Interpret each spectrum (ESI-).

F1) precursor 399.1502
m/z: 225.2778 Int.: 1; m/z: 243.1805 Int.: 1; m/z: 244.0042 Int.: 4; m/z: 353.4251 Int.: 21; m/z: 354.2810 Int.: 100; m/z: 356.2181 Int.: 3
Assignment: Ion formula probably C15H27O12-. A better scan would help confirm this. Some main peaks are unassigned, so the spectrum may be mixed. Observed at 28.3 min. Energy setting: 35.

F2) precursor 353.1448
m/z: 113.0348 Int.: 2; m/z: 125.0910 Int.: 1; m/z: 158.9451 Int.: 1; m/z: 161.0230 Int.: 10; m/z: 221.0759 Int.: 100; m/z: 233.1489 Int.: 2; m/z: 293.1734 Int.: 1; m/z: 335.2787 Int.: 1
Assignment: Ion formula probably C14H25O10-. Another ion of the same compound would help confirm this. Some main peaks are unassigned, so the spectrum may be mixed. Observed at 28.3 min. Energy setting: 35.

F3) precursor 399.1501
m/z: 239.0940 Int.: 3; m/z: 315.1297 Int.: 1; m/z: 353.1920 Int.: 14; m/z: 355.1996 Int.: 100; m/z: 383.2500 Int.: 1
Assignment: Ion formula probably C15H27O12-. A better scan would help confirm this. Some main peaks are unassigned, so the spectrum may be mixed. Observed at 28.1 min. Energy setting: 35.

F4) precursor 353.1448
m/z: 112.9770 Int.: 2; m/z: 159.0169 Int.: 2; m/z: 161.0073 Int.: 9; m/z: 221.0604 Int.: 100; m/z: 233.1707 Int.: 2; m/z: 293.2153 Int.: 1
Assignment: Ion formula probably C14H25O10-. A better scan would help confirm this. Some main peaks are unassigned, so the spectrum may be mixed. Observed at 28.0 min. Energy setting: 35.

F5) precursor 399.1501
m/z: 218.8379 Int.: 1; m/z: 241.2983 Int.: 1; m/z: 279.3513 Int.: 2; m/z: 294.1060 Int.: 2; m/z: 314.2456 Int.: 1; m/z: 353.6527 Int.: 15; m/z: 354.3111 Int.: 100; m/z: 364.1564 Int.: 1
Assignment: Ion formula probably C15H27O12-. Another ion of the same compound would help confirm this. Some main peaks are unassigned, so the spectrum may be mixed. Observed at 28.0 min. Energy setting: 35.

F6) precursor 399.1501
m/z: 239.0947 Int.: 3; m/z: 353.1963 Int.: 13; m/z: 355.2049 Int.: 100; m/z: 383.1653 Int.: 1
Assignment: Ion formula probably C15H27O12-. Another ion of the same compound would help confirm this. Some main peaks are unassigned, so the spectrum may be mixed. Observed at 28.1 min. Energy setting: 35.

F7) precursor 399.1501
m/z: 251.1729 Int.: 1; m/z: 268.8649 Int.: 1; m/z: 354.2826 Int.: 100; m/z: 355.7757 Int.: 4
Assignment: Ion formula probably C15H27O12-. Another ion of the same compound would help confirm this. Some main peaks are unassigned, so the spectrum may be mixed. Observed at 27.9 min. Energy setting: 35.

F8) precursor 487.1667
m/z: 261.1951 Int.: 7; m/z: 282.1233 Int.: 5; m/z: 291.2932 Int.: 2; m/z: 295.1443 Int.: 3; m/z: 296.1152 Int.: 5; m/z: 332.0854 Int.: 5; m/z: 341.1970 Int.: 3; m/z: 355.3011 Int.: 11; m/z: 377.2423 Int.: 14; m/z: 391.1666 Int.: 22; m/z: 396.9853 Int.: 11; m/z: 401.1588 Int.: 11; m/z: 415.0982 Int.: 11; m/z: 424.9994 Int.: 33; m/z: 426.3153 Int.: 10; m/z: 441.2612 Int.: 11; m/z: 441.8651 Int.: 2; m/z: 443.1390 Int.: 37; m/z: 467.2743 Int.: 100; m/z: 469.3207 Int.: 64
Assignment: Ion formula probably C18H31O15-. Another ion of the same compound would help confirm this. Some main peaks are unassigned, so the spectrum may be mixed. Observed at 28.0 min. Energy setting: 35.

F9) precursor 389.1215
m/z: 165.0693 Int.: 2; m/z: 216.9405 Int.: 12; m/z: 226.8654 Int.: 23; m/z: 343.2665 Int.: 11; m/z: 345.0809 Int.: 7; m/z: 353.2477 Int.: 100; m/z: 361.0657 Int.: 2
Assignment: Ion formula probably C14H26ClO10-. Another ion of the same compound would help confirm this. Some main peaks are unassigned, so the spectrum may be mixed. Observed at 28.1 min. Energy setting: 35.

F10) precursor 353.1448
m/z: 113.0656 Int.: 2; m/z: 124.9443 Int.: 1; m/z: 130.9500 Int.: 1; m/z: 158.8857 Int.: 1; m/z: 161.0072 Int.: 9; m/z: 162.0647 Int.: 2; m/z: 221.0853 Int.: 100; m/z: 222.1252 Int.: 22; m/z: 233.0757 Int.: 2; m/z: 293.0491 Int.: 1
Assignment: Ion formula probably C14H25O10-. Another ion of the same compound would help confirm this. Some main peaks are unassigned, so the spectrum may be mixed. Observed at 28.1 min. Energy setting: 35.

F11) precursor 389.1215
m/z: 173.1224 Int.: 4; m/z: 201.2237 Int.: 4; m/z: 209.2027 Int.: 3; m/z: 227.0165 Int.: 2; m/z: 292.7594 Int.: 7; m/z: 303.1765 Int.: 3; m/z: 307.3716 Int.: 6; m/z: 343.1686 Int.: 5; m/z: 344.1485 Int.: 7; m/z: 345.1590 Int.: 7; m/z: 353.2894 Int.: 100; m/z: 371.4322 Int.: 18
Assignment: Ion formula probably C14H26ClO10-. Another ion of the same compound would help confirm this. Some main peaks are unassigned, so the spectrum may be mixed. Observed at 28.1 min. Energy setting: 35.

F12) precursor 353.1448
m/z: 113.0416 Int.: 2; m/z: 143.0440 Int.: 1; m/z: 159.0317 Int.: 1; m/z: 160.9778 Int.: 10; m/z: 221.1027 Int.: 100 = C9H17O6-; m/z: 222.0988 Int.: 12; m/z: 233.1013 Int.: 2; m/z: 293.1409 Int.: 2
Assignment: Ion formula probably C14H25O10-. A better scan would help confirm this. Confidence 0.84. Observed at 28.0 min. Energy setting: 35.

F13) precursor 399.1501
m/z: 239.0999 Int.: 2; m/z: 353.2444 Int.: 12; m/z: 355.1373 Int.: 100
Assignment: Ion formula probably C15H27O12-. A better scan would help confirm this. Some main peaks are unassigned, so the spectrum may be mixed. Observed at 28.1 min. Energy setting: 35.

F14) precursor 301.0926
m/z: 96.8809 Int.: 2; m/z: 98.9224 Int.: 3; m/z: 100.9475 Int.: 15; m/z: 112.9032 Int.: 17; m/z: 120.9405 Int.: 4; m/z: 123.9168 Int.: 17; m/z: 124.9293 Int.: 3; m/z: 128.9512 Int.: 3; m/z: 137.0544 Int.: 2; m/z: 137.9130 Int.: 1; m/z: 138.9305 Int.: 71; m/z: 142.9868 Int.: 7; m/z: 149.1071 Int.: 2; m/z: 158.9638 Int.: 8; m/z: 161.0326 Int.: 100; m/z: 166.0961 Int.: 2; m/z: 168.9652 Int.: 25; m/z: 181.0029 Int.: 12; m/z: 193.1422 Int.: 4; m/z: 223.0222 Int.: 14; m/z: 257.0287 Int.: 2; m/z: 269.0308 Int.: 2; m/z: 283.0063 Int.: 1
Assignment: Ion formula probably C13H17O8-. Another ion of the same compound would help confirm this. Some main peaks are unassigned, so the spectrum may be mixed. Observed at 28.2 min. Energy setting: 35.

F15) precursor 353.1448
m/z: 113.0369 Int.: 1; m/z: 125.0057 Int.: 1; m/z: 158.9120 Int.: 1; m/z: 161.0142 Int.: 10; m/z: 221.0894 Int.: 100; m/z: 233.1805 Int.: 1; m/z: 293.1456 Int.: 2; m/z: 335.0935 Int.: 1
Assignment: Ion formula probably C14H25O10-. A better scan would help confirm this. Observed at 27.9 min. Energy setting: 35.

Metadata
Listed for the study as a whole: Petroselinum crispum, blank sample
Acquired on: LTQ-FT (Thermo Fisher Scientific)
This injection: treatment: cultivation shelf grown, 34S labeled; tissue: root; organism: Petroselinum crispum; cultivar: Paramount
Dataset: LC-MS analysis of parsley
